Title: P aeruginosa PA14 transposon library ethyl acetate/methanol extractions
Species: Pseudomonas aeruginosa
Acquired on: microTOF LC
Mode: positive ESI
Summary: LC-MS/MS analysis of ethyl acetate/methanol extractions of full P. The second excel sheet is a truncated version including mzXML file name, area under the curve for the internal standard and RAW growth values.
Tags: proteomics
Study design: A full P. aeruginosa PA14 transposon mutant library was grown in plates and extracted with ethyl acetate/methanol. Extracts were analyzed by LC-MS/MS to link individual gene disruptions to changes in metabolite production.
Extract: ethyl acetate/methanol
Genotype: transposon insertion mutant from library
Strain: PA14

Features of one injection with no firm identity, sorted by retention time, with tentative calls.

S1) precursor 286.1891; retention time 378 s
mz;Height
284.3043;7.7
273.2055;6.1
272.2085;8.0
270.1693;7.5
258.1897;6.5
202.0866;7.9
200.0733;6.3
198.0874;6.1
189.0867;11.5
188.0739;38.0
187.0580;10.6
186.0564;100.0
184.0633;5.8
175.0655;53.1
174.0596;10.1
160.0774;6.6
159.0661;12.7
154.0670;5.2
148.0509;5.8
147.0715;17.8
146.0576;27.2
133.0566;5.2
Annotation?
Probably not a sample metabolite as such: calcium adduct ion, CaC17H28N+. A better scan would help confirm this. Estimated probability 0.69.

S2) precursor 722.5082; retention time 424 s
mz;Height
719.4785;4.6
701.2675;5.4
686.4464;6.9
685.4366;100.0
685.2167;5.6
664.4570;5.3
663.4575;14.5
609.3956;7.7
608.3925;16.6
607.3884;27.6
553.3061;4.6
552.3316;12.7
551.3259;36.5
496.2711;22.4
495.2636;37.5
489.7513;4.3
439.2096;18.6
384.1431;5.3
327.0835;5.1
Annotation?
Tentative composition C39H74NNaO7P+. Another ion of the same compound would help confirm this. Much of the strong signal is not assigned to this ion.

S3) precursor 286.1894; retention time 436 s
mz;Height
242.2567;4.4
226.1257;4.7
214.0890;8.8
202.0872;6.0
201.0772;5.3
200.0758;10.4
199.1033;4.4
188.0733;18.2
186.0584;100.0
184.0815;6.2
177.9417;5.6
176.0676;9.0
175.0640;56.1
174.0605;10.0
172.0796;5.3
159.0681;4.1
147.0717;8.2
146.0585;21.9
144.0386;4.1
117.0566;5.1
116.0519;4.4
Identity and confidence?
Probably not a sample metabolite as such: calcium adduct ion, CaC15H29NNa+. Estimated probability 0.79.

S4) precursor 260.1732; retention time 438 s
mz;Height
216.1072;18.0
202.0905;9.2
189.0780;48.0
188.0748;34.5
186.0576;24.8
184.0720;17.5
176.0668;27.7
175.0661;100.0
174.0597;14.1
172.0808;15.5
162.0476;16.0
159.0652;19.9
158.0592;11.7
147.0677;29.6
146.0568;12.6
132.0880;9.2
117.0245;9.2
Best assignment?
Probably not a sample metabolite as such: calcium adduct ion, CaC15H26N+. A better scan would help confirm this. Estimated probability 0.56.

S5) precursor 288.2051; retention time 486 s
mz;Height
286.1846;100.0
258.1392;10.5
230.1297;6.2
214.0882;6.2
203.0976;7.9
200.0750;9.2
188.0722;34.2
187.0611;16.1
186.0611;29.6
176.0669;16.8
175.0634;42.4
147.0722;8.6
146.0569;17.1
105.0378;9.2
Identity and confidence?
Probably not a sample metabolite as such: magnesium adduct ion, MgC14H29N2ONa+. Estimated probability 0.58.

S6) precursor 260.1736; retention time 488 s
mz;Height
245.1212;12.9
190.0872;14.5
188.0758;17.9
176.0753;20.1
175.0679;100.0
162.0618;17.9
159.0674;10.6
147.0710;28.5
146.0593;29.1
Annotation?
Probably not a sample metabolite as such: calcium adduct ion, CaC15H26N+. A better scan would help confirm this. Estimated probability 0.56.

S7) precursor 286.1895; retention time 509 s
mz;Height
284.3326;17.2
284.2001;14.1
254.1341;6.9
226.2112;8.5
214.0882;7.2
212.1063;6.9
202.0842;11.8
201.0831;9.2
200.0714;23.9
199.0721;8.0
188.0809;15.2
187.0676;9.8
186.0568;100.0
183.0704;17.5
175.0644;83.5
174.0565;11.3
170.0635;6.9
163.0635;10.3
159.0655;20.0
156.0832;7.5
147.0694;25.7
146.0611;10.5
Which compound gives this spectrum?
Probably not a sample metabolite as such: calcium adduct ion, CaC17H28N+. A better scan would help confirm this. Estimated probability 0.67.

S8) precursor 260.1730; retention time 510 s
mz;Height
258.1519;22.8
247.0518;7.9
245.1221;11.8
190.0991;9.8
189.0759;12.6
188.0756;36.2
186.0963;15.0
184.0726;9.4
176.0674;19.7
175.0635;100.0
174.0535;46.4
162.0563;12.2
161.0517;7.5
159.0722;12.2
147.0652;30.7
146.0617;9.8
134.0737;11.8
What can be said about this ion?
Probably not a sample metabolite as such: calcium adduct ion, CaC15H26N+. A better scan would help confirm this. Estimated probability 0.69.
